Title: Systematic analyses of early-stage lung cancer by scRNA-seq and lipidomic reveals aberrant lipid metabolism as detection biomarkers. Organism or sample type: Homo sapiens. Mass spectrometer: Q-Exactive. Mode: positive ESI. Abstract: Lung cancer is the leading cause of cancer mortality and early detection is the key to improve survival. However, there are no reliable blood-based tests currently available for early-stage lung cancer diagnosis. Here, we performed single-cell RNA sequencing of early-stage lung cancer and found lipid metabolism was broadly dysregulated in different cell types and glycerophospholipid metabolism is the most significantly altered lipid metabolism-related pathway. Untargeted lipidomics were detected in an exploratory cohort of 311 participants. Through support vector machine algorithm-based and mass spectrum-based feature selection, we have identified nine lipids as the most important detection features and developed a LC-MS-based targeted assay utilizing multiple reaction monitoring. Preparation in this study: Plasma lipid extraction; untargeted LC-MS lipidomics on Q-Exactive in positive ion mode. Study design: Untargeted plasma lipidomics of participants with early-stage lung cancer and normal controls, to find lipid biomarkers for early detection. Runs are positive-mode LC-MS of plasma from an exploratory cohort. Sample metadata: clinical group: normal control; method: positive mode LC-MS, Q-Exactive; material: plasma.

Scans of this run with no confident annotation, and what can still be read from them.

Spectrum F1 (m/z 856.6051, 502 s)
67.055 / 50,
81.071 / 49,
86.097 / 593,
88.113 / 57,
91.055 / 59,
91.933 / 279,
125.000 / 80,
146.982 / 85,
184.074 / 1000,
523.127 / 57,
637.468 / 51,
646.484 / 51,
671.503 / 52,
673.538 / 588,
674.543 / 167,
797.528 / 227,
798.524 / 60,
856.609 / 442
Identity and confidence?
Best ion formula, uncertain: C45H88NNaO10P+. Likely class: Glycerophospholipids. Another ion of the same compound would help confirm this. Estimated probability 0.83.
Assigned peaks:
- 67.055 C5H7+
- 81.071 C6H9+
- 86.097 C5H12N+
- 88.113 C5H14N+
- 91.055 C7H7+
- 146.982 C2H5NaO4P+
- 797.528 C42H79NaO10P+ loss of C3H9N
- 798.524 C41H78NNaO10P+ loss of C4H10
- 856.609 C45H88NNaO10P+ (precursor)

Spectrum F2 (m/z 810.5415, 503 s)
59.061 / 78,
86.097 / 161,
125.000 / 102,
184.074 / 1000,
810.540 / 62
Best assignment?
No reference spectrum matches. Formula: undetermined. Low-mass fragments fit 86.097 C5H12N+, 59.061 C2H7N2+.

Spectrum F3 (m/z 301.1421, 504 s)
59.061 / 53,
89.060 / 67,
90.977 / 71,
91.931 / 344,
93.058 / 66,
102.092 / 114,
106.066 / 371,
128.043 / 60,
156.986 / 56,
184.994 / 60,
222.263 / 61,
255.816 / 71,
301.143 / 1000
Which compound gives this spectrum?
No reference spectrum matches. Formula: undetermined. Low-mass fragments fit 106.066 C7H8N+, 89.060 C4H9O2+, 59.061 C2H7N2+. Commonly read as 89.060 (polyethylene glycol unit), though other structures fit.

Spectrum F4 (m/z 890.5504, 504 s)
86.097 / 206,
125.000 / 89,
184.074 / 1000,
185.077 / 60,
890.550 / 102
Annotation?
Best ion formula, uncertain: C47H82NNaO11P+. Another ion of the same compound would help confirm this. Estimated probability 0.56.
Assigned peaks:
- 86.097 C5H12N+
- 890.550 C47H82NNaO11P+ (precursor)

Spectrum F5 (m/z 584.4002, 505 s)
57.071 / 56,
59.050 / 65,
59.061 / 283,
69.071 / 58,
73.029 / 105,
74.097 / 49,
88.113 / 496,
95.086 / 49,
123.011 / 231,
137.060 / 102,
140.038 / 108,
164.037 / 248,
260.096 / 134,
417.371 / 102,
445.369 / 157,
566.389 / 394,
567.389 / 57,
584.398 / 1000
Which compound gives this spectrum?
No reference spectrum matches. Ranked ion formulas (unconfirmed): C34H55N3O3P+ (score 0.13, explains 97%). Low-mass fragments fit 95.086 C7H11+, 88.113 C5H14N+, 74.097 C4H12N+, 73.029 C3H5O2+, 69.071 C5H9+, 59.061 C2H7N2+, 59.050 C3H7O+, 57.071 C4H9+.

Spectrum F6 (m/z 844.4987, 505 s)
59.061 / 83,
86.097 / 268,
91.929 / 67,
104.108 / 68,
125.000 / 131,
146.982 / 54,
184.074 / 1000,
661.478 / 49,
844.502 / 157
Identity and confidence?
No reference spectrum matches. Formula: undetermined. Low-mass fragments fit 104.108 C5H14NO+, 86.097 C5H12N+, 59.061 C2H7N2+.

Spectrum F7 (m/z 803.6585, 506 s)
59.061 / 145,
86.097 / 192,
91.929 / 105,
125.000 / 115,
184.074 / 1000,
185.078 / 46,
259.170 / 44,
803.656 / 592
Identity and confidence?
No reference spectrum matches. Formula: undetermined. Low-mass fragments fit 86.097 C5H12N+, 59.061 C2H7N2+.

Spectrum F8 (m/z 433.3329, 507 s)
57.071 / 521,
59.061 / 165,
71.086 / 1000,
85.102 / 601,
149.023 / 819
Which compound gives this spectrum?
Likely formula C27H44O4 ([M+H]+, ion C27H45O4+). Likely class: Benzene and substituted derivatives. Estimated probability 0.92.
Assigned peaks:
- 57.071 C4H9+
- 71.086 C5H11+
- 85.102 C6H13+
- 149.023 C8H5O3+
Candidates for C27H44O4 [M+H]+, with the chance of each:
- CC(C)CCCCCCCOC(=O)c1ccccc1C(=O)OCCCCCCC(C)C 0.14
- 2-O-decyl 1-O-nonyl benzene-1,2-dicarboxylate, CCCCCCCCCCOC(=O)c1ccccc1C(=O)OCCCCCCCCC 0.09
- not listed 0.77

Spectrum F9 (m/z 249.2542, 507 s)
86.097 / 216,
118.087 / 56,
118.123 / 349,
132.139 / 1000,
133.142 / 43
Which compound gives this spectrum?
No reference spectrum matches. Formula: undetermined. Low-mass fragments fit 132.139 C7H18NO+, 118.123 C6H16NO+.

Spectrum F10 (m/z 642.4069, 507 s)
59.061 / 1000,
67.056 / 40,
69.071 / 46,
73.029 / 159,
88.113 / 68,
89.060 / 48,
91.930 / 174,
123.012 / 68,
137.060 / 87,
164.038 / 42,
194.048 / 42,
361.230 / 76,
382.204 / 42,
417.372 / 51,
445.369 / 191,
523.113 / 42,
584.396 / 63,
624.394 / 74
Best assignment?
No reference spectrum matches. Ranked ion formulas (unconfirmed): C43H52N3O2+ (score 0.10, explains 82%). Low-mass fragments fit 88.113 C5H14N+, 73.029 C3H5O2+, 59.061 C2H7N2+.

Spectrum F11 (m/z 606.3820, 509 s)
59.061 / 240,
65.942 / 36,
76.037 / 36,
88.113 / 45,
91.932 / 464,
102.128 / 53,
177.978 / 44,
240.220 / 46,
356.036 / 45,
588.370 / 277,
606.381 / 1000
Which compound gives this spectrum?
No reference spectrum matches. Formula: undetermined. Low-mass fragments fit 102.128 C6H16N+, 88.113 C5H14N+, 59.061 C2H7N2+.

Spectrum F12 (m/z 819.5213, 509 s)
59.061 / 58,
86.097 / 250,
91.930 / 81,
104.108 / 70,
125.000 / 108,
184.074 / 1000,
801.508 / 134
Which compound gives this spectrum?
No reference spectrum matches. Formula: undetermined. Low-mass fragments fit 104.108 C5H14NO+, 86.097 C5H12N+, 59.061 C2H7N2+.

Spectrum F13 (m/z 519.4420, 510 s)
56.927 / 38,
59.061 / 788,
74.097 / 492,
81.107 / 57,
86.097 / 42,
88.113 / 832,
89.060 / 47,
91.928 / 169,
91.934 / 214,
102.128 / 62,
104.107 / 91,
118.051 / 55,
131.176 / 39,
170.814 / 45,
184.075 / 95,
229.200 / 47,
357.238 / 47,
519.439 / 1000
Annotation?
Ion formula C31H60NaO4+; adduct and structure open. Another ion of the same compound would help confirm this. Some main peaks are unassigned, so the spectrum may be mixed.

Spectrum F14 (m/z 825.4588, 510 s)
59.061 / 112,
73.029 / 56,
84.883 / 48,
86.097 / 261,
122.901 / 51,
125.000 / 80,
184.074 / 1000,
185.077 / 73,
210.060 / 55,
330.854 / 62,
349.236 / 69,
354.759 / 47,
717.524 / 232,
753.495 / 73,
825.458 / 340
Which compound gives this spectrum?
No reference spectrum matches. Formula: undetermined. Low-mass fragments fit 86.097 C5H12N+, 73.029 C3H5O2+, 59.061 C2H7N2+.

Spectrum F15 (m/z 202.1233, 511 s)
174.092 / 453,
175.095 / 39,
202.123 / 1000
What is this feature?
Tentatively 6-ethoxy-2,4-dimethylquinoline, CCOc1ccc2nc(C)cc(C)c2c1 (C13H15NO, [M+H]+). Estimated probability 0.66.
Assigned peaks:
- 174.092 C11H12NO+ loss of C2H4
- 202.123 C13H16NO+ (precursor)
Candidates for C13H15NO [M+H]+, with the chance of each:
- 6-ethoxy-2,4-dimethylquinoline, CCOc1ccc2nc(C)cc(C)c2c1 0.66
- not listed 0.34

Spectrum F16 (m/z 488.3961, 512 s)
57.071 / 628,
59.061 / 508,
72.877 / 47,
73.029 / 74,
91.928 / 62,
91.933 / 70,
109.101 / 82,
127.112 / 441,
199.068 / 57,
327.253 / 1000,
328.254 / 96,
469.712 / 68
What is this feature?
Best ion formula, uncertain: C27H54NO6+.
Assigned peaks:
- 57.071 C4H9+
- 73.029 C3H5O2+
- 109.101 C8H13+
- 127.112 C8H15O+
- 327.253 C19H35O4+ loss of C8H19NO2

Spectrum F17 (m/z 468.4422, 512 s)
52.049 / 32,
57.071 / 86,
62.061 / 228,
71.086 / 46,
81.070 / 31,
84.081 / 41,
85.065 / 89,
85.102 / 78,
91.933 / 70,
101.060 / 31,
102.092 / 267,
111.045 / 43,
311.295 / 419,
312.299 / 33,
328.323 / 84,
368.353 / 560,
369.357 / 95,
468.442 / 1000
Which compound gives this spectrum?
[M+H]+ of C29H57NO3; a weak lead is CCCCCCCCCCCCCCCCCC(=O)OCCN1C(C)(C)CC(O)CC1(C)C or something close to it. Likely class: Fatty Acyls. Estimated probability 0.70.
Assigned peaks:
- 57.071 C4H9+
- 62.061 C2H8NO+
- 71.086 C5H11+
- 81.070 C6H9+
- 84.081 C5H10N+
- 85.065 C5H9O+
- 85.102 C6H13+
- 101.060 C5H9O2+
- 102.092 C5H12NO+
- 111.045 C6H7O2+
- 311.295 C20H39O2+ loss of C9H19NO
- 328.323 C20H42NO2+ loss of C9H16O
- 368.353 C23H46NO2+ loss of C6H12O
- 468.442 C29H58NO3+ (precursor)
Candidates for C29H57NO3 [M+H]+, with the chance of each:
- CCCCCCCCCCCCCCCCCC(=O)OCCN1C(C)(C)CC(O)CC1(C)C 0.70
- not listed 0.30

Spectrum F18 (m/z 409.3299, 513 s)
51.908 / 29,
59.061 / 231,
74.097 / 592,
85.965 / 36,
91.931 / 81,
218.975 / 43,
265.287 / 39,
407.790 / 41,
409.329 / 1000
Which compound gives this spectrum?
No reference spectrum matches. Formula: undetermined. Low-mass fragments fit 74.097 C4H12N+, 59.061 C2H7N2+.

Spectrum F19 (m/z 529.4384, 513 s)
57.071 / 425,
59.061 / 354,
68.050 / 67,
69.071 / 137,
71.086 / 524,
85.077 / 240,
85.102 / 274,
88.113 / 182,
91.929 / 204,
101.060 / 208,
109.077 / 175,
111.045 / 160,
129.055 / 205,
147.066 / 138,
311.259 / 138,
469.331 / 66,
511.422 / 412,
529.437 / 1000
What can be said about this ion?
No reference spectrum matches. Formula: undetermined. Low-mass fragments fit 109.077 C6H9N2+, 88.113 C5H14N+, 85.102 C6H13+, 85.077 C4H9N2+, 71.086 C5H11+, 69.071 C5H9+, 68.050 C4H6N+, 59.061 C2H7N2+, 57.071 C4H9+.

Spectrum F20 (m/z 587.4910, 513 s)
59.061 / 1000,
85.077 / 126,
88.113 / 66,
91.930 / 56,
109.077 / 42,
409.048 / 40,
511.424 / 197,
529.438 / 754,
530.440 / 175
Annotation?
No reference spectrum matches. Formula: undetermined. Low-mass fragments fit 88.113 C5H14N+, 85.077 C4H9N2+, 59.061 C2H7N2+.

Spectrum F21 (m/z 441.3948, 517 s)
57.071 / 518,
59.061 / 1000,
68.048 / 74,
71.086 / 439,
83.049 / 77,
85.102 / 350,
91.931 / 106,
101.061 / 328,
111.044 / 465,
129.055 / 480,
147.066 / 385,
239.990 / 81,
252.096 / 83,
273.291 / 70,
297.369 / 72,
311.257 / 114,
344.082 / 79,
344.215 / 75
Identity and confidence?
Likely formula C27H52O4 ([M+H]+, ion C27H53O4+). Likely class: Fatty Acyls. Estimated probability 0.88.
Assigned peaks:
- 57.071 C4H9+
- 71.086 C5H11+
- 83.049 C5H7O+
- 85.102 C6H13+
- 101.061 C5H9O2+
- 111.044 C6H7O2+
- 129.055 C6H9O3+
- 147.066 C6H11O4+
- 311.257 C19H35O3+ loss of C8H18O
Candidates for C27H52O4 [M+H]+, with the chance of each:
- CCCCCCCCCCCCCOC(=O)CCCCC(=O)OCCCCCCCC (in silico) 0.14
- not listed 0.86

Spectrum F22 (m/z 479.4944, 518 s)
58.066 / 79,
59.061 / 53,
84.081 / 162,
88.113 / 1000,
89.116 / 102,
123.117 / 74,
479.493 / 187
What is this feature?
Best ion formula, uncertain: C31H63N2O+. Estimated probability 0.80.
Assigned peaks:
- 58.066 C3H8N+
- 59.061 C2H7N2+
- 84.081 C5H10N+
- 88.113 C5H14N+
- 123.117 C9H15+
- 479.493 C31H63N2O+ (precursor)

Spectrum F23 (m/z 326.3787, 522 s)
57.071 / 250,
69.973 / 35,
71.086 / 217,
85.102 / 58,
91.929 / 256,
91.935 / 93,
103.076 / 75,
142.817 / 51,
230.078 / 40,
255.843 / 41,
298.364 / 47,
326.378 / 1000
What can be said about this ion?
Best ion formula, uncertain: C22H48N+.

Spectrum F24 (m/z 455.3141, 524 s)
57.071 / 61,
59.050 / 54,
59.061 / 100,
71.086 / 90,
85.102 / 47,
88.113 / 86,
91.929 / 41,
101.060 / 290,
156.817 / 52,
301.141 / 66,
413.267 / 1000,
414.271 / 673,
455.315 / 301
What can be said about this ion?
Best ion formula, uncertain: C27H44NaO4+. Estimated probability 0.58.
Assigned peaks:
- 57.071 C4H9+
- 59.050 C3H7O+
- 71.086 C5H11+
- 85.102 C6H13+
- 101.060 C5H9O2+
- 301.141 C16H22NaO4+ loss of C11H22
- 413.267 C24H38NaO4+ loss of C3H6
- 455.315 C27H44NaO4+ (precursor)
Candidates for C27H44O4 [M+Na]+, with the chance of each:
- 1-O-hexadecyl 2-O-propan-2-yl benzene-1,2-dicarboxylate, CCCCCCCCCCCCCCCCOC(=O)c1ccccc1C(=O)OC(C)C 0.29
- not listed 0.71

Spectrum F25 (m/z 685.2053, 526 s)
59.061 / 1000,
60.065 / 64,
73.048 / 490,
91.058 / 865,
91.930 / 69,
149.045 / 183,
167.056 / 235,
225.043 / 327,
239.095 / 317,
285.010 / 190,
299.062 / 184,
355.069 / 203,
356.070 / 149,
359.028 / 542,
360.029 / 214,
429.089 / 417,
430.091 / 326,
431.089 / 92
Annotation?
Reads as siloxane background ion. Estimated probability 0.95.
